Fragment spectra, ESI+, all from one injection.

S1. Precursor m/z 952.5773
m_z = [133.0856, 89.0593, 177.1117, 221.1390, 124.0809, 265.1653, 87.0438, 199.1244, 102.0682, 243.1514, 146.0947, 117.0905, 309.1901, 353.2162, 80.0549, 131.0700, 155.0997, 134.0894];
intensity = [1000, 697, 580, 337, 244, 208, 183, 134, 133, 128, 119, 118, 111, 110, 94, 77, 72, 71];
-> Low-mass fragments fit 89.0593 C4H9O2+, 87.0438 C4H7O2+. Possible markers: 89.0593 (polyethylene glycol unit). No formula scored well. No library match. Retention time: 266 s.

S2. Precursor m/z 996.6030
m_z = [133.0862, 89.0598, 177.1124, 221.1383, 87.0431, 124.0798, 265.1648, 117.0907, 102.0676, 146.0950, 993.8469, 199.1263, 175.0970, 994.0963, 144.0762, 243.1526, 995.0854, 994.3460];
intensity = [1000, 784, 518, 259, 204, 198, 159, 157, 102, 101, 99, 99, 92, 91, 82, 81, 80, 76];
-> Low-mass fragments fit 144.0762 C5H10N3O2+, 89.0598 C4H9O2+, 87.0431 C4H7O2+. Possible markers: 89.0598 (polyethylene glycol unit). No formula scored well. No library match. Retention time: 266 s.

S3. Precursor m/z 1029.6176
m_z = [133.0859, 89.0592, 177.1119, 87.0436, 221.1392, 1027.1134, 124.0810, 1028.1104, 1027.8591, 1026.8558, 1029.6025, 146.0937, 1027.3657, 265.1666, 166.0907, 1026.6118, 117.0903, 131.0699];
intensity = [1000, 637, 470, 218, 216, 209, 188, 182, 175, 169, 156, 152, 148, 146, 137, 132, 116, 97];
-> Low-mass fragments fit 89.0592 C4H9O2+, 87.0436 C4H7O2+. Possible markers: 89.0592 (polyethylene glycol unit). No formula scored well. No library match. Retention time: 267 s.

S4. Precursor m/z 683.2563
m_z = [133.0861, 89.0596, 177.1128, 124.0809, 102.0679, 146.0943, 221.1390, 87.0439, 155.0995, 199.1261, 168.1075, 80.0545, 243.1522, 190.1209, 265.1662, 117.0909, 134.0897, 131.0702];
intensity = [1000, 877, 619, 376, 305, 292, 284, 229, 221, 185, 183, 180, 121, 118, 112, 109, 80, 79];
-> Low-mass fragments fit 131.0702 C6H11O3+, 89.0596 C4H9O2+, 87.0439 C4H7O2+. Possible markers: 89.0596 (polyethylene glycol unit). No formula scored well. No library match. Retention time: 268 s.

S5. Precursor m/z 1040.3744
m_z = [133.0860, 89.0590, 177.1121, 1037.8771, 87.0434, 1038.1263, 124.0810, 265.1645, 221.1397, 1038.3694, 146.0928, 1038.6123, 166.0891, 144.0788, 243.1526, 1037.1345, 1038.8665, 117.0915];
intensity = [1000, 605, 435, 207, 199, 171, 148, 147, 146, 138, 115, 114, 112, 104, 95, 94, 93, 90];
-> Low-mass fragments fit 117.0915 C6H13O2+, 89.0590 C4H9O2+, 87.0434 C4H7O2+. Possible markers: 89.0590 (polyethylene glycol unit). No formula scored well. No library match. Retention time: 268 s.

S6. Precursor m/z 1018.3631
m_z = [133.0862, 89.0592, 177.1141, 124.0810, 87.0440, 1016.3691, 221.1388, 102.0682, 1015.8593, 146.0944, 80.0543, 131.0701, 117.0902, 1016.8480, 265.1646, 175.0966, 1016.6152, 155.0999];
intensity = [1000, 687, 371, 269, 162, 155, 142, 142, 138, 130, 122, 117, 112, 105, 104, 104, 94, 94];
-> Low-mass fragments fit 89.0592 C4H9O2+, 87.0440 C4H7O2+. Possible markers: 89.0592 (polyethylene glycol unit). No formula scored well. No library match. Retention time: 268 s.

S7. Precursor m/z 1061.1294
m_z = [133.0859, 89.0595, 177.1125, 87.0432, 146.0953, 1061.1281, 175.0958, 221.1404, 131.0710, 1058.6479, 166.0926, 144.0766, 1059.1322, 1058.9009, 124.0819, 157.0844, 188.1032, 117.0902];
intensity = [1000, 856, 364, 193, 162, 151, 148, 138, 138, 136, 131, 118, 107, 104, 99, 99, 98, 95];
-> Low-mass fragments fit 146.0953 C10H12N+, 89.0595 C4H9O2+, 87.0432 C4H7O2+. Possible markers: 89.0595 (polyethylene glycol unit). No formula scored well. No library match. Retention time: 268 s.

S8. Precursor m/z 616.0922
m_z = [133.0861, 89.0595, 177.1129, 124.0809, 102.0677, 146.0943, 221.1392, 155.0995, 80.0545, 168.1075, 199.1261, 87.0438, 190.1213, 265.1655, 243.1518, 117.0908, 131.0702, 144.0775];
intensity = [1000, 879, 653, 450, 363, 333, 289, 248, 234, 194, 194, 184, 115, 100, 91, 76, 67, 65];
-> Low-mass fragments fit 131.0702 C6H11O3+, 89.0595 C4H9O2+, 87.0438 C4H7O2+. Possible markers: 89.0595 (polyethylene glycol unit). No formula scored well. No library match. Retention time: 269 s.

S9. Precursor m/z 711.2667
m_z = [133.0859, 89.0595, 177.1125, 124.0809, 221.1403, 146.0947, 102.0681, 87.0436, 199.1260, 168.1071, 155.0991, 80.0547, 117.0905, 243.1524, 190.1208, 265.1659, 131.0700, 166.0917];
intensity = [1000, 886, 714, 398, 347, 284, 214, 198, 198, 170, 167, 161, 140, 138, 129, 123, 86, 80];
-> Low-mass fragments fit 89.0595 C4H9O2+, 87.0436 C4H7O2+. Possible markers: 89.0595 (polyethylene glycol unit). No formula scored well. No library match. Retention time: 269 s.

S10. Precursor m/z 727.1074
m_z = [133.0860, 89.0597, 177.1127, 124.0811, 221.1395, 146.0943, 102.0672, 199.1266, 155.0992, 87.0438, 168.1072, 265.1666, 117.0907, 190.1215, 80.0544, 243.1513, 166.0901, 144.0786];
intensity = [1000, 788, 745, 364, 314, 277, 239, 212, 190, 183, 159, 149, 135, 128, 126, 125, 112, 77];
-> Low-mass fragments fit 89.0597 C4H9O2+, 87.0438 C4H7O2+. Possible markers: 89.0597 (polyethylene glycol unit). No formula scored well. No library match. Retention time: 269 s.

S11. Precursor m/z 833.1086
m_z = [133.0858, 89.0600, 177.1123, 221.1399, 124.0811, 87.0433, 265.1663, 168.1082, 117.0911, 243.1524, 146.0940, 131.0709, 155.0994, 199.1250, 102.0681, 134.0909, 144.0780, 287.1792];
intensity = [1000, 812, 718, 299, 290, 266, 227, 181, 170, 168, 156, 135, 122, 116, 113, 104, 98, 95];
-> Low-mass fragments fit 131.0709 C6H11O3+, 117.0911 C6H13O2+, 89.0600 C4H9O2+, 87.0433 C4H7O2+. Possible markers: 89.0600 (polyethylene glycol unit). No formula scored well. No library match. Retention time: 270 s.

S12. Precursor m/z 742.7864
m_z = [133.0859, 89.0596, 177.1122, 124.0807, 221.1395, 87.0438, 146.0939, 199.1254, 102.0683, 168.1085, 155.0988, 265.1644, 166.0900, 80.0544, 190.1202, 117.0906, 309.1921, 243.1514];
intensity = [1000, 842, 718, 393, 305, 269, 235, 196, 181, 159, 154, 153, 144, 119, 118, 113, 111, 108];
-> Low-mass fragments fit 89.0596 C4H9O2+, 87.0438 C4H7O2+. Possible markers: 89.0596 (polyethylene glycol unit). No formula scored well. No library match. Retention time: 270 s.

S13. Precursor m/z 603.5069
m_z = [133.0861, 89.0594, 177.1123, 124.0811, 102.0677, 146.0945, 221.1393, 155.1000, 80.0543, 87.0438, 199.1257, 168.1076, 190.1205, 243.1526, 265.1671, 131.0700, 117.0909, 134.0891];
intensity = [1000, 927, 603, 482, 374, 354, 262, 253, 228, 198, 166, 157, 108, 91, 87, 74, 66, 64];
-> Low-mass fragments fit 89.0594 C4H9O2+, 87.0438 C4H7O2+. Possible markers: 89.0594 (polyethylene glycol unit). No formula scored well. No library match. Retention time: 270 s.

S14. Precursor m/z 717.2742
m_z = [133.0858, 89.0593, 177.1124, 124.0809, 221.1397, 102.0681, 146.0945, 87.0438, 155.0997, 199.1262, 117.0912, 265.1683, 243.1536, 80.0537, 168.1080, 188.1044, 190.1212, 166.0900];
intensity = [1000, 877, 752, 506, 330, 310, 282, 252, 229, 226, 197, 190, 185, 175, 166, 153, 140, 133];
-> Low-mass fragments fit 117.0912 C6H13O2+, 89.0593 C4H9O2+, 87.0438 C4H7O2+. Possible markers: 89.0593 (polyethylene glycol unit). No formula scored well. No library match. Retention time: 270 s.

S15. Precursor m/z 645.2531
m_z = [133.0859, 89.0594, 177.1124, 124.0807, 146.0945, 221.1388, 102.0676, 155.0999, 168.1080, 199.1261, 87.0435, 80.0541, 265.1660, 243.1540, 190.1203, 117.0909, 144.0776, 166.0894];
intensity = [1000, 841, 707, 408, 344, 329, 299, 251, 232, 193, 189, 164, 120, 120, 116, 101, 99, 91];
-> Low-mass fragments fit 89.0594 C4H9O2+, 87.0435 C4H7O2+. Possible markers: 89.0594 (polyethylene glycol unit). No formula scored well. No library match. Retention time: 271 s.

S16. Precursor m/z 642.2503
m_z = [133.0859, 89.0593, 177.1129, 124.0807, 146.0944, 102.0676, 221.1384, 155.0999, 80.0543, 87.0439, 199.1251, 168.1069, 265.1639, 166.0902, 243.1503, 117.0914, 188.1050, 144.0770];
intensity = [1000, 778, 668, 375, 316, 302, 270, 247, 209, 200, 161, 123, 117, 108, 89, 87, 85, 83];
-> Low-mass fragments fit 117.0914 C6H13O2+, 89.0593 C4H9O2+, 87.0439 C4H7O2+. Possible markers: 89.0593 (polyethylene glycol unit). No formula scored well. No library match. Retention time: 271 s.

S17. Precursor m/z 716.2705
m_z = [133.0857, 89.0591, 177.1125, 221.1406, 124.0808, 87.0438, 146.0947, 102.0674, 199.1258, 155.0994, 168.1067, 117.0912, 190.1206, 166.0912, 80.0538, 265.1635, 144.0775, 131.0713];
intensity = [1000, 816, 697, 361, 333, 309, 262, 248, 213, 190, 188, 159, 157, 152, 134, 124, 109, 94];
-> Low-mass fragments fit 117.0912 C6H13O2+, 89.0591 C4H9O2+, 87.0438 C4H7O2+. Possible markers: 89.0591 (polyethylene glycol unit). No formula scored well. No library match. Retention time: 271 s.

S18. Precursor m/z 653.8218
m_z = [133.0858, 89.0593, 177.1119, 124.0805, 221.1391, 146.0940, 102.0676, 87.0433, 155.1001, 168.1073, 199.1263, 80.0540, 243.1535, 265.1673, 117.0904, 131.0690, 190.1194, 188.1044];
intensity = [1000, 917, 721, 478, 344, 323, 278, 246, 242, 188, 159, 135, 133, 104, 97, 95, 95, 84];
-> Low-mass fragments fit 89.0593 C4H9O2+, 87.0433 C4H7O2+. Possible markers: 89.0593 (polyethylene glycol unit). No formula scored well. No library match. Retention time: 271 s.

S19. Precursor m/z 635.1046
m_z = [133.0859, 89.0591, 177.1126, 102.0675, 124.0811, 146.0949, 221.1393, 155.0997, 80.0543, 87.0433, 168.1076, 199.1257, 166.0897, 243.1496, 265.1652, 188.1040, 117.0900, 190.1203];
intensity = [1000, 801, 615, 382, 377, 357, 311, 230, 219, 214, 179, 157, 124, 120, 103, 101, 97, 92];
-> Low-mass fragments fit 89.0591 C4H9O2+, 87.0433 C4H7O2+. Possible markers: 89.0591 (polyethylene glycol unit). No formula scored well. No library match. Retention time: 272 s.

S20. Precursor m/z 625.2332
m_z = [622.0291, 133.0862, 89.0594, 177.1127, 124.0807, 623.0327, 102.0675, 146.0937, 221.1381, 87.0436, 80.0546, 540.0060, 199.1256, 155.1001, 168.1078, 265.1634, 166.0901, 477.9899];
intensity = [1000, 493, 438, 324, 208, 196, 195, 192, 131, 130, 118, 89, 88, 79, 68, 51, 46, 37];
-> Low-mass fragments fit 89.0594 C4H9O2+, 87.0436 C4H7O2+. Possible markers: 89.0594 (polyethylene glycol unit). No formula scored well. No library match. Retention time: 272 s.

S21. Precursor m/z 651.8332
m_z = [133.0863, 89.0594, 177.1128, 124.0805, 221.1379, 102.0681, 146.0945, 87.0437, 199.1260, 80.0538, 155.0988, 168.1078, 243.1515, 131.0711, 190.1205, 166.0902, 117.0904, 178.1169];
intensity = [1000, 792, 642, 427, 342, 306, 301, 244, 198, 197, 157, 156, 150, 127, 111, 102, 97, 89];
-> Low-mass fragments fit 89.0594 C4H9O2+, 87.0437 C4H7O2+. Possible markers: 89.0594 (polyethylene glycol unit). No formula scored well. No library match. Retention time: 273 s.

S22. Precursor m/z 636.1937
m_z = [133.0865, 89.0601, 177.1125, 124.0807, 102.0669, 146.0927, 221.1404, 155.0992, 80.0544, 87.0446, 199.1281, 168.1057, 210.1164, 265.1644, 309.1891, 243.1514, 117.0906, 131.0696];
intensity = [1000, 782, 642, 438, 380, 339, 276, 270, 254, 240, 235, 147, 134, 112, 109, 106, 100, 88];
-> Low-mass fragments fit 89.0601 C4H9O2+, 87.0446 C4H7O2+. Possible markers: 89.0601 (polyethylene glycol unit). No formula scored well. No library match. Retention time: 280 s.

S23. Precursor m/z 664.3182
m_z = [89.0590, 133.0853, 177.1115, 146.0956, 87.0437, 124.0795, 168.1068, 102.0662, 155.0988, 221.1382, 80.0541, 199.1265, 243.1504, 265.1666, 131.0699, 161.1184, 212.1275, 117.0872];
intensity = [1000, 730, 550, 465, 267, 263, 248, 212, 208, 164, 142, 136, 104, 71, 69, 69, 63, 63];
annotation = ["C4H9O2+", "", "", "C10H12N+", "C4H7O2+", "", "", "", "", "", "", "", "", "", "C6H11O3+", "", "C11H18NO3+", ""]
-> Best ion formula, uncertain: C30H50NO15+. Estimated probability 0.58. Retention time: 282 s.

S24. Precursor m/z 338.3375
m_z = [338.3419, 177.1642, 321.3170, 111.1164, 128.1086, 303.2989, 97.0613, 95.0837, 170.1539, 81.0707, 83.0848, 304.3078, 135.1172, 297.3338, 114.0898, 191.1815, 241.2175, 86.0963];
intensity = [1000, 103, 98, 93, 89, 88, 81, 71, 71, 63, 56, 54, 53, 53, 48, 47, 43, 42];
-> Precursor loses H2O + NH3 to 303.2989. Low-mass fragments fit 135.1172 C10H15+, 111.1164 C8H15+, 86.0963 C5H12N+, 83.0848 C6H11+, 81.0707 C6H9+. Possible markers: 86.0963 (leucine or isoleucine immonium). No formula scored well. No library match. Retention time: 503 s.

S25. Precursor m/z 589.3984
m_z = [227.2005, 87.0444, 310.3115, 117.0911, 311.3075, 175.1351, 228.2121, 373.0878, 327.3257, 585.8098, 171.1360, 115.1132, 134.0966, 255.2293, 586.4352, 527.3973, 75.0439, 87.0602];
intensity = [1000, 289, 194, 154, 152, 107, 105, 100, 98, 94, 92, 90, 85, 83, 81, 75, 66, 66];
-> Low-mass fragments fit 134.0966 C9H12N+, 117.0911 C6H13O2+, 87.0444 C4H7O2+, 75.0439 C3H7O2+. No formula scored well. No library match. Retention time: 512 s.

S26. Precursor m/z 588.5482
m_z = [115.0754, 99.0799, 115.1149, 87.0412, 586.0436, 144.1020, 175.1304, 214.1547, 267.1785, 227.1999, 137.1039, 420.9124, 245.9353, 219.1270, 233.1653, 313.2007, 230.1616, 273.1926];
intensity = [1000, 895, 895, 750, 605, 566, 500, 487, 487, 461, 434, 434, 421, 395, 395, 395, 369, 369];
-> Low-mass fragments fit 144.1020 C7H14NO2+, 115.0754 C6H11O2+. No formula scored well. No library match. Retention time: 537 s.

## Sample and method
Organism or sample type: Homo sapiens
Mass spectrometer: maXis impact HD
Study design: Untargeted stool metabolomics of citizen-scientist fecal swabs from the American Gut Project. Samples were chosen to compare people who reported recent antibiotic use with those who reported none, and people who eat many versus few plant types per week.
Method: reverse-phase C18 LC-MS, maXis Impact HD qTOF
Material: stool (fecal swab)
Extract: 90% ethanol-water
Title: American Gut Phase 1 - Metabolomics
